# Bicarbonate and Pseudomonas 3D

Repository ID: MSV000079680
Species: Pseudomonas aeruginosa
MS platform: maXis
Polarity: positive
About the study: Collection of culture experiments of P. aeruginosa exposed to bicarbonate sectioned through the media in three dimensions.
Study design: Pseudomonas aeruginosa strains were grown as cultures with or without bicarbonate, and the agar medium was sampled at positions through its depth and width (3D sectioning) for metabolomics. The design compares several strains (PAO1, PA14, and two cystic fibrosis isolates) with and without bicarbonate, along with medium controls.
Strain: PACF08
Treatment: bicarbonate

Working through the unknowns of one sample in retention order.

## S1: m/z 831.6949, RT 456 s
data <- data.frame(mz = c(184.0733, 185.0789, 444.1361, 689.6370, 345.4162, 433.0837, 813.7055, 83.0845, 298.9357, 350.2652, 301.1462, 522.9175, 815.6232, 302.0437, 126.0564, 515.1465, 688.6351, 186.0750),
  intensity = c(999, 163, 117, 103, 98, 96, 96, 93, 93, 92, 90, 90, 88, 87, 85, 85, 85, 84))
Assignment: Probably SM 42:1;O3, C47H95N2O7P, as [M+H]+.
Peak assignments: 83.0845: C6H11+; 184.0733: C5H15NO4P+; 688.6351: C41H87NO4P+ (C6H9NO3 lost)

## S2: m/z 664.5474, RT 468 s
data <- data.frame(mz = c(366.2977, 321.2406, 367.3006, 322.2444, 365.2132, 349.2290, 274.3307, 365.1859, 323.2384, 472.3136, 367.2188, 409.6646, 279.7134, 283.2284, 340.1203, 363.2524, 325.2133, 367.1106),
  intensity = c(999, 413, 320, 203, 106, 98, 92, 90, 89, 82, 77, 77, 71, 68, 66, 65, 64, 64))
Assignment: Best ion formula, uncertain: C40H74NO6+. This scan alone may not settle the call.
Peak assignments: 321.2406: C20H33O3+; 323.2384: C23H31O+; 325.2133: C22H29O2+; 363.2524: C22H35O4+; 366.2977: C22H40NO3+

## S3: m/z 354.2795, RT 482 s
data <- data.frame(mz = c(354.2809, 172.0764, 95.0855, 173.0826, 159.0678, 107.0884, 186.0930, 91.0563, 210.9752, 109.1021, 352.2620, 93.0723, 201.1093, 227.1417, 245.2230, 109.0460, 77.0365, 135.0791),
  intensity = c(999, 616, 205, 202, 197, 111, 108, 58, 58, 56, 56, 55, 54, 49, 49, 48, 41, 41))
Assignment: Likely formula C24H35NO ([M+H]+, ion C24H36NO+). Likely class: Quinolines and derivatives.
Peak assignments: 95.0855: C7H11+; 109.1021: C8H13+; 135.0791: C9H11O+; 159.0678: C10H9NO+•; 172.0764: C11H10NO+ (C13H26 lost); 227.1417: C16H19O+ (C8H17N lost); 354.2809: C24H36NO+ precursor

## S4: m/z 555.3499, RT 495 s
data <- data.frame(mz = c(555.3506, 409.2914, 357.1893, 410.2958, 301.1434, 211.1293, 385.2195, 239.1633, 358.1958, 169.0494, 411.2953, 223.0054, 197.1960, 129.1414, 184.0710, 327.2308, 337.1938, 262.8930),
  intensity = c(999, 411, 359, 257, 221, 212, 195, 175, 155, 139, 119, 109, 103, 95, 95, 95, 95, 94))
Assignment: [M+Na]+ of C28H52O9; a weak lead is CCCCCCCCCC(CC(=O)O)OC(=O)CC(CCCCCCC)OC1OC(C)C(O)C(O)C1O or something close to it. Likely class: Fatty Acyls. This scan alone may not settle the call.
Peak assignments: 169.0494: C8H9O4+; 211.1293: C10H20NaO3+; 223.0054: C4H8NaO9+; 239.1633: C14H23O3+; 301.1434: C18H21O4+; 409.2914: C22H42NaO5+ (C6H10O4 lost); 555.3506: C28H52NaO9+ precursor
Chance of each structure for C28H52O9 [M+Na]+: CCCCCCCCCC(CC(=O)O)OC(=O)CC(CCCCCCC)OC1OC(C)C(O)C(O)C1O, p=0.36; CCCCCCCCCC(CC(=O)OC(CCCCCCC)CC(=O)O)OC1OC(C)C(O)C(O)C1O, p=0.13; not listed, p=0.51

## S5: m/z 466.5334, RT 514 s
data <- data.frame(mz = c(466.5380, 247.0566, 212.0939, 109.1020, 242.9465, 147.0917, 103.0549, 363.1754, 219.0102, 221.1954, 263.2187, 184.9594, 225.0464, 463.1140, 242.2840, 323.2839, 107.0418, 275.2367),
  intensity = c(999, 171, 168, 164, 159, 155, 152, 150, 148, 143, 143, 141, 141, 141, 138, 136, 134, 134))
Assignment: Best ion formula, uncertain: C32H68N+. This scan alone may not settle the call. Much of the strong signal is not assigned to this ion.

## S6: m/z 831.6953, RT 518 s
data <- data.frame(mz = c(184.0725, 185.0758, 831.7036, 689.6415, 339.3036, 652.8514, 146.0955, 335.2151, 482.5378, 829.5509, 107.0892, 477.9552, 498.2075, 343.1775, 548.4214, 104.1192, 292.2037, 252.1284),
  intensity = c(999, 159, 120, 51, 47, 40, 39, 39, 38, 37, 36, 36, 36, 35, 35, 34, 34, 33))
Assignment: Likely formula C47H95N2O7P ([M+H]+, ion C47H96N2O7P+). Likely class: Glycerophospholipids.
Peak assignments: 184.0725: C5H15NO4P+; 339.3036: C25H39+; 831.7036: C47H96N2O7P+ precursor

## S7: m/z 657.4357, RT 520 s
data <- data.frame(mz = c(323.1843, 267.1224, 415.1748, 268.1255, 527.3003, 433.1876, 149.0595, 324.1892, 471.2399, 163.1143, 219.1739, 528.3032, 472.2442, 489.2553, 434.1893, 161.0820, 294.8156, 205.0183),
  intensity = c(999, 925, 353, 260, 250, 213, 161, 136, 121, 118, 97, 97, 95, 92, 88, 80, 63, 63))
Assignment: Tentatively CC(C)(C)c1cc(CCC(=O)OCC(CO)(CO)COC(=O)CCc2cc(C(C)(C)C)c(O)c(C(C)(C)C)c2)cc(C(C)(C)C)c1O (C39H60O8, [M+H]+). Likely class: Benzene and substituted derivatives.
Peak assignments: 149.0595: C9H9O2+; 219.1739: C15H23O+; 267.1224: C14H19O5+; 323.1843: C18H27O5+; 415.1748: C23H27O7+; 433.1876: C23H29O8+; 471.2399: C27H35O7+ (C12H26O lost); 527.3003: C31H43O7+ (C8H18O lost)
Chance of each structure for C39H60O8 [M+H]+: CC(C)(C)c1cc(CCC(=O)OCC(CO)(CO)COC(=O)CCc2cc(C(C)(C)C)c(O)c(C(C)(C)C)c2)cc(C(C)(C)C)c1O, p=0.62; CC(C)(C)c1cc(CCC(=O)OCC(C)(COC(=O)CCc2cc(C(C)(C)C)c(O)c(C(C)(C)C)c2)C(O)O)cc(C(C)(C)C)c1O, p=0.07; not listed, p=0.31

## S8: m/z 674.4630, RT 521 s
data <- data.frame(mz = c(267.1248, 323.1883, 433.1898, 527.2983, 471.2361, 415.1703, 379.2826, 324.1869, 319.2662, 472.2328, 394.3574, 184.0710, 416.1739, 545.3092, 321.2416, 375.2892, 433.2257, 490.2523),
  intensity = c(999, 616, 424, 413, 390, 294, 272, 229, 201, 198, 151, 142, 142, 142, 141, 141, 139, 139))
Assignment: Best ion formula, uncertain: C39H64NO8+. This scan alone may not settle the call.
Peak assignments: 267.1248: C17H17NO2+•; 321.2416: C20H33O3+; 323.1883: C21H25NO2+•; 324.1869: C25H24+•; 375.2892: C24H39O3+; 379.2826: C23H39O4+; 394.3574: C29H46+•; 490.2523: C27H38O8+•; 545.3092: C31H45O8+ (C8H19N lost)

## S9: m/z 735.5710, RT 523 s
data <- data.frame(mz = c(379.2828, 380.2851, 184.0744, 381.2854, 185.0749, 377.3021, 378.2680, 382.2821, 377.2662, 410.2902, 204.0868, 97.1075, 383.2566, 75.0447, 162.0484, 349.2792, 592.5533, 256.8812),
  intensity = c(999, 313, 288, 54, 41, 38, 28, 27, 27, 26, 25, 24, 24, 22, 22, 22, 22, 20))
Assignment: Best ion formula, uncertain: C42H80NaO8+. This scan alone may not settle the call.
Peak assignments: 381.2854: C19H41O7+

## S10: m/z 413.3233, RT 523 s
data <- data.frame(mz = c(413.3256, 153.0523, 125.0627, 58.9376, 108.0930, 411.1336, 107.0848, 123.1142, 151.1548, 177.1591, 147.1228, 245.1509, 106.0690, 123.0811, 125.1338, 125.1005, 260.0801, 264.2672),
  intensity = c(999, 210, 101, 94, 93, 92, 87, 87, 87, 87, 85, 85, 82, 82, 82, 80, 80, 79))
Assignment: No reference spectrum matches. No confident formula. Small ions: 147.1228 C5H15N4O+, 123.0811 C8H11O+.

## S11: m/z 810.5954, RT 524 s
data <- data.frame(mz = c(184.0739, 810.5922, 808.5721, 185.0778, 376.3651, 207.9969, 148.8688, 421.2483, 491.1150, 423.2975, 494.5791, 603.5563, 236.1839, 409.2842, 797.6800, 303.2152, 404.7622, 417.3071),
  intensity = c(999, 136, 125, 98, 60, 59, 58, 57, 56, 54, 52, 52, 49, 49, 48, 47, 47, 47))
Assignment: Probably PC 38:4, C46H84NO8P, as [M+H]+.
Peak assignments: 184.0739: C5H15NO4P+; 236.1839: C11H26NO4+; 303.2152: C16H31O5+; 409.2842: C24H42O3P+; 421.2483: C24H38O4P+; 810.5922: C46H85NO8P+ precursor

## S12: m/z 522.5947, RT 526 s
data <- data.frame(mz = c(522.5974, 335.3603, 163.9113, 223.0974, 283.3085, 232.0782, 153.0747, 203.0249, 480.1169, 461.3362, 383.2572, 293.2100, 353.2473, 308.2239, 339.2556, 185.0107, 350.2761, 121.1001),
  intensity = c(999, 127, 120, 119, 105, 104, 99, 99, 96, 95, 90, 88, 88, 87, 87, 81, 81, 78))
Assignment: Best ion formula, uncertain: C36H76N+. This scan alone may not settle the call.

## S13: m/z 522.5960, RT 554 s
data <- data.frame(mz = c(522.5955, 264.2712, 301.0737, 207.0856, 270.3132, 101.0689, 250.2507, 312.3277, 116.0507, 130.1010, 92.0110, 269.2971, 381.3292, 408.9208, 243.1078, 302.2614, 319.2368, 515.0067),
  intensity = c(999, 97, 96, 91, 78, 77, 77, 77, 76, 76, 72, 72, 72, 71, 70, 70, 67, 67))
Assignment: Best ion formula, uncertain: C36H76N+. This scan alone may not settle the call.

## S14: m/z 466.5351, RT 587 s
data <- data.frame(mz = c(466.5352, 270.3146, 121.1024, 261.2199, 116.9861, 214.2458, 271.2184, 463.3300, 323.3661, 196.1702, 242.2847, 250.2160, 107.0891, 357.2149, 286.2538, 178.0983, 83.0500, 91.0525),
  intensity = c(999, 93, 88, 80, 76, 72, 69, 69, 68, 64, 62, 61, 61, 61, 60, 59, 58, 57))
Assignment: Best ion formula, uncertain: C32H68N+.

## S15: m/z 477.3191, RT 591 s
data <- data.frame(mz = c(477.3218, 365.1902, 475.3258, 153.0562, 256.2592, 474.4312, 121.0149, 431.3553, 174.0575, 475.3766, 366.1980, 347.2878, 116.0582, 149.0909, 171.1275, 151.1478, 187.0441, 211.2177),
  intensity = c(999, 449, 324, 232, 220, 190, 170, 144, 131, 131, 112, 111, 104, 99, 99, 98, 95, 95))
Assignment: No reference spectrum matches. No confident formula. Small ions: 151.1478 C11H19+, 149.0909 C5H13N2O3+.

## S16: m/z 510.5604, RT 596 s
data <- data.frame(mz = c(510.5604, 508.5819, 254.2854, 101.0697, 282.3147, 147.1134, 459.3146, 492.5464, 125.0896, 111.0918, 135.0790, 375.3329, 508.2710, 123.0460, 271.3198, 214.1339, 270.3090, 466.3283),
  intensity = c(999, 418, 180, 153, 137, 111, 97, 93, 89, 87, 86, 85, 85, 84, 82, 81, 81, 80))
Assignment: Best ion formula, uncertain: C34H72NO+. This scan alone may not settle the call.

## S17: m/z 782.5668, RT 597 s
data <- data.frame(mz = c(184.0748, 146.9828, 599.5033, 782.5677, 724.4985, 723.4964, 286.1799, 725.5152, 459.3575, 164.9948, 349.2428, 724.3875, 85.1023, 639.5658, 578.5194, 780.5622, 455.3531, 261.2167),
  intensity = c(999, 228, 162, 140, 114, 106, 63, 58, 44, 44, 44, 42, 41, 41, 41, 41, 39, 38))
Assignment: Likely formula C44H80NO8P ([M+H]+, ion C44H81NO8P+). Likely class: Glycerophospholipids.
Peak assignments: 146.9828: C4H4O4P+; 164.9948: C4H6O5P+; 184.0748: C12H10NO+; 286.1799: C18H24NO2+; 459.3575: C26H52O4P+; 599.5033: C39H67O4+ (C5H14NO4P lost); 723.4964: C41H72O8P+ (C3H9N lost); 724.4985: C41H73O8P+•; 725.5152: C41H74O8P+ (C3H7N lost)

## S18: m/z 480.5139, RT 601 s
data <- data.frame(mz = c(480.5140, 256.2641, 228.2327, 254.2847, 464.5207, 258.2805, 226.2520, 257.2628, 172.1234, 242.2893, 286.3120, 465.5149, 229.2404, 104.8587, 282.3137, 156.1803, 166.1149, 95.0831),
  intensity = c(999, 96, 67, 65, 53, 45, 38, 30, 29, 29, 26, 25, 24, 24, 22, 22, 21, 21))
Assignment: Best ion formula, uncertain: C32H66NO+.

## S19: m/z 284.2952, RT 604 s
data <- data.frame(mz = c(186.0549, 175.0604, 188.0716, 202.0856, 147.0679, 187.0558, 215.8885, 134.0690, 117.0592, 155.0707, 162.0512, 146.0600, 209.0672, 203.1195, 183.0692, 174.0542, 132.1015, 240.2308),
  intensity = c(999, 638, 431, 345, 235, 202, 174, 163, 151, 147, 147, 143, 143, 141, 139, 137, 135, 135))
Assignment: Best ion formula, uncertain: C18H38NO+. Much of the strong signal is not assigned to this ion.

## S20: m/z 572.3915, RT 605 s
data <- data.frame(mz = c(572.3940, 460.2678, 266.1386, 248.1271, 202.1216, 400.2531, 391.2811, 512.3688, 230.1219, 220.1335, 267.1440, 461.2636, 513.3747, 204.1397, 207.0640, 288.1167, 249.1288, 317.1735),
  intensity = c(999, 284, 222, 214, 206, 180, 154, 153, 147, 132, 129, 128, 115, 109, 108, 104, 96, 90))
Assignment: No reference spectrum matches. No confident formula. Mass differences fit C2H4O2 to 512.3688.

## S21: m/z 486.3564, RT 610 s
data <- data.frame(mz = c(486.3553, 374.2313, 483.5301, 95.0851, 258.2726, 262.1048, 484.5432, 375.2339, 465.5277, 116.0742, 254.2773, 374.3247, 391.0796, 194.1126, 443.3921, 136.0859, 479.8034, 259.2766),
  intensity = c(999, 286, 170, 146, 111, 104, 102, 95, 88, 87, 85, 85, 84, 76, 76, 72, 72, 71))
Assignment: Best ion formula, uncertain: C28H49NNaO4+. Another ion of the same compound would help confirm this.

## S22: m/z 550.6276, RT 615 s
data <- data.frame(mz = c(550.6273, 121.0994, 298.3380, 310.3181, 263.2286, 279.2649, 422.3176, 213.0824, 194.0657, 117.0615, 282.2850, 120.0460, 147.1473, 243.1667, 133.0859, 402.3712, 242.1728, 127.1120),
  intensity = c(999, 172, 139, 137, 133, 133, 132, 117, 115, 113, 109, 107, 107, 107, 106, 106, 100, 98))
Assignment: Best ion formula, uncertain: C38H80N+. Much of the strong signal is not assigned to this ion.

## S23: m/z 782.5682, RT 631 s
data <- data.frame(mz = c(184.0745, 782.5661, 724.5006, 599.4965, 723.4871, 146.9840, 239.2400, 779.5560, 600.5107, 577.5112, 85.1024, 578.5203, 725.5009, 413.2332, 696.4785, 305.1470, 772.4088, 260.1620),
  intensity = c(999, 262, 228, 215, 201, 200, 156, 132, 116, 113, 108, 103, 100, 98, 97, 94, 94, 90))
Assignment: Best ion formula, uncertain: C44H81NO8P+. Likely class: Glycerophospholipids.
Peak assignments: 146.9840: C4H4O4P+; 184.0745: C12H10NO+; 413.2332: C25H33O5+; 724.5006: C41H73O8P+•; 782.5661: C44H81NO8P+ precursor

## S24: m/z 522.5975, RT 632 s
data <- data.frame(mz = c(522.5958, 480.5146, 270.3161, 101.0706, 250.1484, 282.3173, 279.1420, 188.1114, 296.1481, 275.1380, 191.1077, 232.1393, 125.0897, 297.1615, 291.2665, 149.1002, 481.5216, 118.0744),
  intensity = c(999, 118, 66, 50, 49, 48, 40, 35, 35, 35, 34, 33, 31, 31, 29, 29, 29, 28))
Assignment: Best ion formula, uncertain: C36H76N+.

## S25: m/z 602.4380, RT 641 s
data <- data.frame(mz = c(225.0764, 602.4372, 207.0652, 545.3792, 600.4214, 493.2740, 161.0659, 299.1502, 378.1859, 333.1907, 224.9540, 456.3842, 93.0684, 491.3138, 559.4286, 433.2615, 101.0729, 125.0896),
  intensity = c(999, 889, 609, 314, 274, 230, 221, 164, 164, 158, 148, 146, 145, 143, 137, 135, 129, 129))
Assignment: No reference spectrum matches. No confident formula. Mass differences fit HNCO to 559.4286.
